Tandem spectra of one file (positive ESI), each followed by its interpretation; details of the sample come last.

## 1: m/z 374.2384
209.1173|102; 207.1224|51; 145.0860|441 = C7H13O3+; 133.0859|336 = C6H13O3+; 107.0705|61 = C4H11O3+; 101.0601|667 = C5H9O2+; 89.0603|999 = C4H9O2+; 57.0344|314 = C3H5O+
Result: Tentatively 1,3-bis[2-[2-(2-hydroxyethoxy)ethoxy]ethoxy]propan-2-ol, OCCOCCOCCOCC(O)COCCOCCOCCO or a related isomer (C15H32O9, [M+NH4]+). Likely class: Glycerolipids. (p = 0.50). Elutes at 118 s.
Chance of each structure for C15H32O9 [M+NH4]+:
1,3-bis[2-[2-(2-hydroxyethoxy)ethoxy]ethoxy]propan-2-ol, OCCOCCOCCOCC(O)COCCOCCOCCO (0.32)
OCCOCCOCC(COCCOCCO)OCCOCCO (0.07)
OCCOCCOCCOCCOCCOCCOCC(O)CO (0.04)
something else (0.57)

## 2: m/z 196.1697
180.1225|110; 179.1181|999; 158.0033|100; 157.1188|93; 141.0003|161; 133.9748|83; 125.0028|95; 121.1362|94; 112.0762|145 = C6H10NO+ (C6H12 lost); 111.1169|163 = C8H15+ (C4H7NO lost); 106.9921|112; 106.0734|89; 97.1016|121 = C7H13+ (C5H9NO lost); 97.0647|89 = C6H9O+ (C6H13N lost); 83.0861|143 = C6H11+; 81.0704|103 = C6H9+; 71.0860|91 = C5H11+; 69.0705|686 = C5H9+; 57.0707|91 = C4H9+; 55.0549|101 = C4H7+
Result: Ion formula probably C12H22NO+. (p = 0.58). Elutes at 119 s.

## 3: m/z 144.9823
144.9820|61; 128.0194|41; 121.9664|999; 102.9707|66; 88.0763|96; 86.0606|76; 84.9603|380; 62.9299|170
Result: Reads as iron adduct ion (FeC3H7NO2+). (p = 0.97). Elutes at 120 s.

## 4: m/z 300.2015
283.1747|46 = C12H27O7+ (NH3 lost); 177.1119|110; 133.0860|441 = C6H13O3+ from *CCOCCOCCO; 89.0602|999 = C4H9O2+ from *CCOCCO
Result: [M+NH4]+ of C12H26O7, probably Hexaethylene glycol, OCCOCCOCCOCCOCCOCCO. Likely class: Organooxygen compounds. (p = 0.88). Elutes at 121 s.
Chance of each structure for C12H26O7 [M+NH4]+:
Hexaethylene glycol, OCCOCCOCCOCCOCCOCCO (0.88)
something else (0.12)

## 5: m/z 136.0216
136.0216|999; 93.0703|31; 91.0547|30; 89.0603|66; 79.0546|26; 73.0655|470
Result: Unassigned. Elutes at 122 s.

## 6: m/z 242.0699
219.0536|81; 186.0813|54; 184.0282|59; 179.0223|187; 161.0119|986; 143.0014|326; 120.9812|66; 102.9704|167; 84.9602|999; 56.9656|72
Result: Reads as calcium adduct ion (CaC9H16NO4+). (p = 0.87). Elutes at 124 s.

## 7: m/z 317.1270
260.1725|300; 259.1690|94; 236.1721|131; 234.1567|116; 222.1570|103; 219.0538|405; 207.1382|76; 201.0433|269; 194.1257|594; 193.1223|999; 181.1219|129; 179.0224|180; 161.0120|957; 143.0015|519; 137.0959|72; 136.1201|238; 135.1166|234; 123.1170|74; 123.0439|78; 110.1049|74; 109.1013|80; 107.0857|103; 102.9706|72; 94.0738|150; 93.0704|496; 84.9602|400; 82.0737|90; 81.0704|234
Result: Fragments with one fitting formula: 137.0959 C9H13O+, 135.1166 C10H15+, 123.1170 C9H15+, 123.0439 C7H7O2+, 109.1013 C8H13+, 107.0857 C8H11+, 93.0704 C7H9+. Elutes at 125 s.

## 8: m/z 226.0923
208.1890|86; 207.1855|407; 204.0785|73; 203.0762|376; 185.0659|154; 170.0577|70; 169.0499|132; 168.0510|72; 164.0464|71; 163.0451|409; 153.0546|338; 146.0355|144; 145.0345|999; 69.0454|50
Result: No confident match or formula. Elutes at 126 s.

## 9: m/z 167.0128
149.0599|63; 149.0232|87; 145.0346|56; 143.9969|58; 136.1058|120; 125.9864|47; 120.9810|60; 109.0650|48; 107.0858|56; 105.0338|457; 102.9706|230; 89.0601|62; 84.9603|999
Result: Reads as inorganic or metal-containing ion. This scan alone may not settle the call. (p = 0.78). Elutes at 126 s.

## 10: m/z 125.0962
125.0963|664 = precursor; 108.0894|47; 107.0858|999 = C8H11+ (H2O lost); 102.9705|137; 98.0970|41; 97.0649|53 = C6H9O+ (C2H4 lost); 96.0450|60; 91.0547|54 = C7H7+ (CH6O lost); 84.9603|466; 84.0450|42; 83.0863|97 = C6H11+ (C2H2O lost); 83.0497|515 = C5H7O+ (C3H6 lost); 81.0704|177 = C6H9+ (C2H4O lost); 80.0500|41; 79.0548|243 = C6H7+ (C2H6O lost); 69.0706|60 = C5H9+ (C3H4O lost); 69.0342|158 = C4H5O+ (C4H8 lost); 58.0660|949; 56.9656|52; 56.0504|45; 55.0551|221 = C4H7+ (C4H6O lost); 55.0187|50 = C3H3O+ (C5H10 lost)
Result: C8H13O+; most likely C8H12O as [M+H]+. No structure assigned. (p = 0.72). Elutes at 126 s.
Chance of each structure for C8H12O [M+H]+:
3,6-dimethylcyclohex-3-en-1-one, CC1=CCC(C)C(=O)C1 (0.09)
4,5-dimethylcyclohex-3-en-1-one, CC1=CCC(=O)CC1C (0.04)
3,5-Dimethyl-2-cyclohexen-1-one, CC1=CC(=O)CC(C)C1 (0.03)
something else (0.84)

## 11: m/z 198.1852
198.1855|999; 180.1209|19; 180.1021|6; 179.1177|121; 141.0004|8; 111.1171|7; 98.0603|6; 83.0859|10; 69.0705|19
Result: Ion formula probably C12H24NO+. Elutes at 128 s.

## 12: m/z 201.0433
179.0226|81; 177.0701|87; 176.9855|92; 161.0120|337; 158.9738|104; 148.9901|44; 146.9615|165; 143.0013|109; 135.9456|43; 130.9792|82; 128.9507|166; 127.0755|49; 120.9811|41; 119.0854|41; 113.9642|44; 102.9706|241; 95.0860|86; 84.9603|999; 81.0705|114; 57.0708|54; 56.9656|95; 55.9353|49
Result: Reads as iron adduct ion (FeC5H13N4O+). (p = 0.91). Elutes at 129 s.

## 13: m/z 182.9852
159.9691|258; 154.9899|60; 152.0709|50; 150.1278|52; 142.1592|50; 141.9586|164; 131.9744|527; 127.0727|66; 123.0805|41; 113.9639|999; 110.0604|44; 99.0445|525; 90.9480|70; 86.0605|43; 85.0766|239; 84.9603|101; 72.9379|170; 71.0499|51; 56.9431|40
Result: Reads as inorganic or metal-containing ion. (p = 0.80). Elutes at 130 s.

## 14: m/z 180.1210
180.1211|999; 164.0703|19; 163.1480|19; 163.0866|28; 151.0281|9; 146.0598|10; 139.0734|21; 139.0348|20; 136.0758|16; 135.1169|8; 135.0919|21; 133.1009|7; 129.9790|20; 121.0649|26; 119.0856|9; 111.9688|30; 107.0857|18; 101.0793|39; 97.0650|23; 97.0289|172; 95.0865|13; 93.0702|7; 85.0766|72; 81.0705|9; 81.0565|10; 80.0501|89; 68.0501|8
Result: Ion formula probably C10H15N2O+. The selected precursor is its M+1 isotope peak. Elutes at 132 s.

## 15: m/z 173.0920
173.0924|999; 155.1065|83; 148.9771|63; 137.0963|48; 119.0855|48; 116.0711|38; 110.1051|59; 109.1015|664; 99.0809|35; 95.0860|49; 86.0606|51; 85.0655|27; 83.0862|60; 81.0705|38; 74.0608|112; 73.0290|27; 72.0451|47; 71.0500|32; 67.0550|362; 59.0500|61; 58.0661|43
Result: Ion formula probably C7H13N2O3+. This spectrum alone may not be enough to confirm it. Elutes at 132 s.

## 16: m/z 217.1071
217.1059|247 = precursor; 193.9871|53; 176.9845|45; 175.9764|97; 175.0180|47; 173.0807|386 = C8H13O4+ (C2H4O lost); 161.0264|51; 160.0223|413; 155.0701|424 = C8H11O3+ (C2H6O2 lost); 148.9897|41; 143.9994|111; 142.9960|999; 142.0039|75; 130.9794|56; 129.0544|111 = C6H9O3+ (C4H8O2 lost); 122.0599|40; 111.0443|302 = C6H7O2+; 105.0450|116; 101.0601|78 = C5H9O2+; 96.0530|52; 95.0496|479 = C6H7O+; 89.0600|109 = C4H9O2+; 83.0497|53 = C5H7O+; 77.0391|46 = C6H5+; 72.0814|47; 57.0708|177 = C4H9+; 53.0395|144 = C4H5+
Result: Ion formula probably C10H17O5+. (p = 0.52). Elutes at 133 s.

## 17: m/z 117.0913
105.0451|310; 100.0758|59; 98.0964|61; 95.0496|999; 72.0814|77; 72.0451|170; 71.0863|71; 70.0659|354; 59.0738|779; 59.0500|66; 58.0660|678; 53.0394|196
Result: Unassigned. Elutes at 135 s.

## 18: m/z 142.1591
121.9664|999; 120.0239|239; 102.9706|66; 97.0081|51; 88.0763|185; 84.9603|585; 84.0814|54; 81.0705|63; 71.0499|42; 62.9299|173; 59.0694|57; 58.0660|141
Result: Ion formula probably C9H20N+. This spectrum alone may not be enough to confirm it. Some main peaks are unassigned, so the spectrum may be mixed. Elutes at 138 s.

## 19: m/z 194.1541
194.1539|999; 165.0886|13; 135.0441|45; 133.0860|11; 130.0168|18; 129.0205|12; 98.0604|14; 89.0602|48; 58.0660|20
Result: Ion formula probably C12H20NO+. This spectrum alone may not be enough to confirm it. Elutes at 140 s.

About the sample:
Species named by the depositors: Water
Study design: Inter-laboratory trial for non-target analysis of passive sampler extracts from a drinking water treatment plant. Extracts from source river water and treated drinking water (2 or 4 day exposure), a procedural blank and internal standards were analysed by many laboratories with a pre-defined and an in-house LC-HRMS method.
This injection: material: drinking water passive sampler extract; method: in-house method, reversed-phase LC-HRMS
